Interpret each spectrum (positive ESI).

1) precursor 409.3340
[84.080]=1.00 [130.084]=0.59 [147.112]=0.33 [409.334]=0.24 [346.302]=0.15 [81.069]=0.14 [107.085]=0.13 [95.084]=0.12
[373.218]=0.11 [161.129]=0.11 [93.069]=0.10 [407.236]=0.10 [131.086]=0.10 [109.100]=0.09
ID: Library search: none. No formula scored well. Fragments with one fitting formula: 147.112 C6H15N2O2+, 84.080 C5H10N+. It comes off at 6.2 min.

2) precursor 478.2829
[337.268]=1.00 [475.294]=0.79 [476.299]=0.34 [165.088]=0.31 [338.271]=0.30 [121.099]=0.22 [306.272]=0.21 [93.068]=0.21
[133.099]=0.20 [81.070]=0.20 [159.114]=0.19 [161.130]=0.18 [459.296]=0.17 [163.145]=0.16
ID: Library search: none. No formula scored well. Losses from the precursor: C2H8NO4P to 337.268. It comes off at 6.2 min.

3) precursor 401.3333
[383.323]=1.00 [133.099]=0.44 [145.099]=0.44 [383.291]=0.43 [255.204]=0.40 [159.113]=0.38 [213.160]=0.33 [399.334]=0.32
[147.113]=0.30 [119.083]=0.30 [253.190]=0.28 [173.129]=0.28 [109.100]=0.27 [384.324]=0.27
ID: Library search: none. No formula scored well. Losses from the precursor: H2O to 383.323. It comes off at 6.3 min.

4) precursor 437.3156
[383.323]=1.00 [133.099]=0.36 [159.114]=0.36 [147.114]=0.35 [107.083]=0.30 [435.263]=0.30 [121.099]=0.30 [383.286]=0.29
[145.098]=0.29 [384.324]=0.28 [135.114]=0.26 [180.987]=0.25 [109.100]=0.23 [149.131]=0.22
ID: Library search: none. Candidate ion formulas, none certain: C28H41N2O2+, score 0.23. Losses from the precursor: 3 H2O to 383.286. It comes off at 6.3 min.

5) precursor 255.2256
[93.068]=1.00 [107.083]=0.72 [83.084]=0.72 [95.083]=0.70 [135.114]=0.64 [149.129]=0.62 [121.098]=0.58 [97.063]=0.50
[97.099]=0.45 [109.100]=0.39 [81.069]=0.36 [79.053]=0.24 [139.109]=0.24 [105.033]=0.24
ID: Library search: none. No formula scored well. It comes off at 6.4 min.

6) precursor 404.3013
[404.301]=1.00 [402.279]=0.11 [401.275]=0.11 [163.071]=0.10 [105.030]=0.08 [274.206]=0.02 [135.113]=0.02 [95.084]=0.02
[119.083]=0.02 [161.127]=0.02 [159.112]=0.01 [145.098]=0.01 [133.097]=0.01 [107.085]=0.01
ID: Ion formula probably C21H42NO6+. The call may need more than this one scan. It comes off at 6.6 min.

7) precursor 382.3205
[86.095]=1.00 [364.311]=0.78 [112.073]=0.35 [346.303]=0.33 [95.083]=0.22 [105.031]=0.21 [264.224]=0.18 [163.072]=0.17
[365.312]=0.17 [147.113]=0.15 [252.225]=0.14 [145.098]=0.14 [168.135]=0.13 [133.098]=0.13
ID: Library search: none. No formula scored well. Losses from the precursor: H2O to 364.311, 2 H2O to 346.303. It comes off at 6.6 min.

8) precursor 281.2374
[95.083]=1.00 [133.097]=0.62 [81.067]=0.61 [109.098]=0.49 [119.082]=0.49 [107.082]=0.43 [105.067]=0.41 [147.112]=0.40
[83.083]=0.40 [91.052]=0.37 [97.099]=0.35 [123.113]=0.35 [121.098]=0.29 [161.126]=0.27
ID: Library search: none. No formula scored well. It comes off at 6.8 min.

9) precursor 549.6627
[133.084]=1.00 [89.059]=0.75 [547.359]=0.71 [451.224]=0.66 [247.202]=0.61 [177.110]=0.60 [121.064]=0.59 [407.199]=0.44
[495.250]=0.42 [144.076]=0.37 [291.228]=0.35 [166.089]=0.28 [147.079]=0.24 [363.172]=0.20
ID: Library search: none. No formula scored well. Fragments with one fitting formula: 89.059 C4H9O2+. It comes off at 6.8 min.

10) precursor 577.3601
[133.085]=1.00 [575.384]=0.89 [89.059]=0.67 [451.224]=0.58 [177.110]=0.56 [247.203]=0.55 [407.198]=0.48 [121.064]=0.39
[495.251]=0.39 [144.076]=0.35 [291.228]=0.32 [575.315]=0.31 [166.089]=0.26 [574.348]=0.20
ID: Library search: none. No formula scored well. Fragments with one fitting formula: 89.059 C4H9O2+. It comes off at 6.9 min.

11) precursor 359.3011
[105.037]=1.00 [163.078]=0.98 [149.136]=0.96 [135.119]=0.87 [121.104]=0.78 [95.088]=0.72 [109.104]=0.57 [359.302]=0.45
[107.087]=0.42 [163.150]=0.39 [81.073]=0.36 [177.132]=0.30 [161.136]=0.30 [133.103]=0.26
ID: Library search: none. No formula scored well. Fragments with one fitting formula: 163.150 C12H19+, 107.087 C8H11+, 95.088 C7H11+. It comes off at 6.9 min.

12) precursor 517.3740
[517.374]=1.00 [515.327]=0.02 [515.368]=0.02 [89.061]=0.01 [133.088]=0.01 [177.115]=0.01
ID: Ion formula C26H54NaO8+; adduct and structure open. Another ion of the same compound would help confirm this. It comes off at 7.0 min.

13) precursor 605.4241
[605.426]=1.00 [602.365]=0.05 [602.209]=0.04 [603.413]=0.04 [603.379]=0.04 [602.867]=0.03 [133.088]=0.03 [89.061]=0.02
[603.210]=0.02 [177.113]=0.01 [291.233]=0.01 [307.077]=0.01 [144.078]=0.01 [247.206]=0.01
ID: Ion formula probably C30H62NaO10+. It comes off at 7.1 min.

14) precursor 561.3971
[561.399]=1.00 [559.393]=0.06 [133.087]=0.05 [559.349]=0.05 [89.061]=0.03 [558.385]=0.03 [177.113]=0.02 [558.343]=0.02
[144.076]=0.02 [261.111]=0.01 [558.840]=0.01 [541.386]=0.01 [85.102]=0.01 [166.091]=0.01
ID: Ion formula probably C28H58NaO9+. It comes off at 7.1 min.

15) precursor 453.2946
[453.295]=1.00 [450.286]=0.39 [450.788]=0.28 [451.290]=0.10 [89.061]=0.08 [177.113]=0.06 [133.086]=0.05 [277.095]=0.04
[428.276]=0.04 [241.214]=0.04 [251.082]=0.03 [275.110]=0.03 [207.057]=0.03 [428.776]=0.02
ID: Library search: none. No formula scored well. Fragments with one fitting formula: 89.061 C4H9O2+. It comes off at 7.2 min.

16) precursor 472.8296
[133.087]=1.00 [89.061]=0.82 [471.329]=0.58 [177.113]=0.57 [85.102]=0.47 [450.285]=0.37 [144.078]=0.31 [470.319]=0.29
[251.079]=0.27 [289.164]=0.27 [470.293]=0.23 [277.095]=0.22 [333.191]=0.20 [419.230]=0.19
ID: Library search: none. No formula scored well. Fragments with one fitting formula: 89.061 C4H9O2+, 85.102 C6H13+. It comes off at 7.2 min.

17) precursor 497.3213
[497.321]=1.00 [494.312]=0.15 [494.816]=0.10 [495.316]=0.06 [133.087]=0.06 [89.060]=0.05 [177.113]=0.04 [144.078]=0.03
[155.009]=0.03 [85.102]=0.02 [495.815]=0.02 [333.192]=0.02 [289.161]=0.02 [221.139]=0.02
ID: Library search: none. No formula scored well. Fragments with one fitting formula: 89.060 C4H9O2+, 85.102 C6H13+. It comes off at 7.2 min.

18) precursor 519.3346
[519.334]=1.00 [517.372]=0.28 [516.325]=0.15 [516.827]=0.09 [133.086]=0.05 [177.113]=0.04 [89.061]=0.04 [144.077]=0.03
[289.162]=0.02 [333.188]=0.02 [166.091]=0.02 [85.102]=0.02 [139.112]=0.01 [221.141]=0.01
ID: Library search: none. No formula scored well. Fragments with one fitting formula: 89.061 C4H9O2+, 85.102 C6H13+. It comes off at 7.2 min.

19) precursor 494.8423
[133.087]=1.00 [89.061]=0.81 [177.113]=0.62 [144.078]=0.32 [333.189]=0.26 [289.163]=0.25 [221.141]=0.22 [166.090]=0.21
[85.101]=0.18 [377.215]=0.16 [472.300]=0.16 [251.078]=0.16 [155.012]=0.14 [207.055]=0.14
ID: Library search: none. No formula scored well. Fragments with one fitting formula: 89.061 C4H9O2+, 85.101 C6H13+. It comes off at 7.3 min.

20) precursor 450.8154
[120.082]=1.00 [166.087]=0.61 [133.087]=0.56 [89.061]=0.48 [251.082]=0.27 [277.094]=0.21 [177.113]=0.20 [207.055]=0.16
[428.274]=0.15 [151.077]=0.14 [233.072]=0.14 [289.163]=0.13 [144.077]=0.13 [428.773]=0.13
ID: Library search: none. No formula scored well. Fragments with one fitting formula: 89.061 C4H9O2+. It comes off at 7.3 min.

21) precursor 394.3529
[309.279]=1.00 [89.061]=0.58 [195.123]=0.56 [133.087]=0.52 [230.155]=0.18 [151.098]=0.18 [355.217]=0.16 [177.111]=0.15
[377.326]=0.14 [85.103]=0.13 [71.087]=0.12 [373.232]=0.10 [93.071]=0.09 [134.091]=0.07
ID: Ion formula probably C21H48NO5+. (p = 0.58). It comes off at 7.3 min.
Peak assignments: 71.087 C5H11+; 85.103 C6H13+; 93.071 C7H9+; 151.098 C6H15O4+; 195.123 C8H19O5+; 309.279 C20H37O2+ loss of CH11NO3; 377.326 C21H45O5+ loss of NH3
Ranked candidates for C21H44O5 [M+NH4]+: 2-[2-[2-(2-tridecoxyethoxy)ethoxy]ethoxy]ethanol, CCCCCCCCCCCCCOCCOCCOCCOCCO (39%); other (61%)

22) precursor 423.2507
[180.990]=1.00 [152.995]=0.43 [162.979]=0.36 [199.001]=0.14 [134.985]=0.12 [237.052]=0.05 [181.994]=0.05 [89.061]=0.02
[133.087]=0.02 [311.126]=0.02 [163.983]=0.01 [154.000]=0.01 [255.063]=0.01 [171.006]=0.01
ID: [M+H]+ of C20H39O7P; best candidate, uncertain: dibutyl 2-dibutoxyphosphorylbutanedioate, CCCCOC(=O)CC(C(=O)OCCCC)P(=O)(OCCCC)OCCCC. A better scan would help confirm this. (p = 0.57). It comes off at 7.4 min.
Peak assignments: 134.985 C3H4O4P+; 152.995 C3H6O5P+; 162.979 C4H4O5P+; 180.990 C4H6O6P+; 199.001 C4H8O7P+; 237.052 C8H14O6P+
Ranked candidates for C20H39O7P [M+H]+: dibutyl 2-dibutoxyphosphorylbutanedioate, CCCCOC(=O)CC(C(=O)OCCCC)P(=O)(OCCCC)OCCCC (57%); other (43%)

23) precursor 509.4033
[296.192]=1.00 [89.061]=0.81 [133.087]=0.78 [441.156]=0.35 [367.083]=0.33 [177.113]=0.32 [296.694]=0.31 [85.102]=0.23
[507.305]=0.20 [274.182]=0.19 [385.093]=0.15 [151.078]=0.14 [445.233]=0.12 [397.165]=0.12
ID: Ion formula probably C27H57O8+. A better scan would help confirm this. Much of the strong signal is not assigned to this ion. It comes off at 7.5 min.

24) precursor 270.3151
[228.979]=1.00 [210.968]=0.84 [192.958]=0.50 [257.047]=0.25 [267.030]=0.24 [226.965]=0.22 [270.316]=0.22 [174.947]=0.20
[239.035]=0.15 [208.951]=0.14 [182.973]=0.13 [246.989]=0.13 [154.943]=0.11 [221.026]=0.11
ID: Ion formula probably C18H40N+. A better scan would help confirm this. Much of the strong signal is not assigned to this ion. It comes off at 7.5 min.

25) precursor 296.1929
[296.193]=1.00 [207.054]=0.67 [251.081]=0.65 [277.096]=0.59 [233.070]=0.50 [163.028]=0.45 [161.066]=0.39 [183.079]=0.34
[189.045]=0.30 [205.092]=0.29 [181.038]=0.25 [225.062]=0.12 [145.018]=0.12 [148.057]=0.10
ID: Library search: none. No formula scored well. It comes off at 7.5 min.

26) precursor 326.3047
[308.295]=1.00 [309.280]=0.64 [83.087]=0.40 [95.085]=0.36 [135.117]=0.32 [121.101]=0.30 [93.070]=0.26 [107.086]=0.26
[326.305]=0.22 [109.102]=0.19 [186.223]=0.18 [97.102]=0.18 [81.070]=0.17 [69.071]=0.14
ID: A weak lead: NAE 18:1, C20H39NO2, [M+H]+. (p = 0.51). It comes off at 7.6 min.
Peak assignments: 69.071 C5H9+; 81.070 C6H9+; 83.087 C6H11+; 93.070 C7H9+; 95.085 C7H11+; 97.102 C7H13+; 107.086 C8H11+; 109.102 C8H13+; 121.101 C9H13+; 135.117 C10H15+; 186.223 C12H28N+; 308.295 C20H38NO+ loss of H2O; 309.280 C20H37O2+ loss of NH3; 326.305 precursor

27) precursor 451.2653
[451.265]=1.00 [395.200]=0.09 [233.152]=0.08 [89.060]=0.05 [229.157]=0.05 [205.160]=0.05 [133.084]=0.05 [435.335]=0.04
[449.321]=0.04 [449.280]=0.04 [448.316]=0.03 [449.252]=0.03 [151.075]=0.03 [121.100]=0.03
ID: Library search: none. No formula scored well. Fragments with one fitting formula: 89.060 C4H9O2+. It comes off at 7.8 min.

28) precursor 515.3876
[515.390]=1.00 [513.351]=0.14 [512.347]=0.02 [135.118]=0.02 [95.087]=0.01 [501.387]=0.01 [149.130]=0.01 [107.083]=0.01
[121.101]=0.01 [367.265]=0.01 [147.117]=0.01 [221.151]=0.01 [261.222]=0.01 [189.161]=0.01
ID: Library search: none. No formula scored well. Fragments with one fitting formula: 135.118 C10H15+, 95.087 C7H11+. It comes off at 7.9 min.

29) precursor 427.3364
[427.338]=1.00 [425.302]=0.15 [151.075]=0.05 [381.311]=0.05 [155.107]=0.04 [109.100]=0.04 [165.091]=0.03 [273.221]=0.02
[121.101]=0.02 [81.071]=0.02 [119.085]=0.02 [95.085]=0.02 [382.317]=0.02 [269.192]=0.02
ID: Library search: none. No formula scored well. It comes off at 7.9 min.

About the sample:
Sample origin: Homo sapiens
Instrument: impact
This injection: method: C18 reverse phase, positive ESI, Bruker Maxis Impact; clinical group: healthy; material: feces; extract: methanol-water (1:1)
Dataset: SEED Grants - - Fecal
